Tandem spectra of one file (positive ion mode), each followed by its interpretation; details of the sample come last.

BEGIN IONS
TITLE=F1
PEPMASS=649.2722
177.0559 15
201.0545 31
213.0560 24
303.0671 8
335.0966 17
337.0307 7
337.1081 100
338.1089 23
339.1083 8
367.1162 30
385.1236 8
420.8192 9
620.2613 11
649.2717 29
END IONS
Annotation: Ion C35H41N2O10+, likely [M+H]+ of C35H40N2O10; structure open. This scan alone may not settle the call. Confidence 0.72. It comes off at 3.8 min.
Assigned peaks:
649.2717: C35H41N2O10+ precursor
385.1236: C16H21N2O9+
339.1083: C16H19O8+
337.1081: C20H17O5+
335.0966: C13H19O10+
303.0671: C19H11O4+
213.0560: C13H9O3+
201.0545: C12H9O3+
177.0559: C10H9O3+

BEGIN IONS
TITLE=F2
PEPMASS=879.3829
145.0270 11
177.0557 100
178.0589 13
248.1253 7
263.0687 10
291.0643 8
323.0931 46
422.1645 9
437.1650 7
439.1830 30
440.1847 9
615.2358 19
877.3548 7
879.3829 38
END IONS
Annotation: Best ion formula, uncertain: C48H55N4O12+. This scan alone may not settle the call. Confidence 0.72. It comes off at 3.8 min.
Assigned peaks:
879.3829: C48H55N4O12+ precursor
248.1253: C9H18N3O5+
177.0557: C10H9O3+

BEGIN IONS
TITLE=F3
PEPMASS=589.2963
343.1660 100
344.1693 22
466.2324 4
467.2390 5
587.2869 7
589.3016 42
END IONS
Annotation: [M+H]+ of C33H40N4O6; best candidate, uncertain: C=CC1=C(C)C(CC2=NC(=Cc3[nH]c(CC4NC(=O)C(C)=C4CC)c(C)c3CCC(=O)O)C(CCC(=O)O)=C2C)NC1=O. Confidence 0.59. It comes off at 3.7 min.
Assigned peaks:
589.3016: C33H41N4O6+ precursor
466.2324: C26H32N3O5+
343.1660: C19H23N2O4+
Chance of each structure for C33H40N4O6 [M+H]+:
0.59 C=CC1=C(C)C(CC2=NC(=Cc3[nH]c(CC4NC(=O)C(C)=C4CC)c(C)c3CCC(=O)O)C(CCC(=O)O)=C2C)NC1=O
0.41 not listed

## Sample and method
Sample origin: Homo sapiens
Acquired on: impact
Extract: ethanol-water (9:1)
Clinical group: healthy
Material: feces
Time: day 12
Method: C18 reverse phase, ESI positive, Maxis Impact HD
Study: Malawi Legume Study
MassIVE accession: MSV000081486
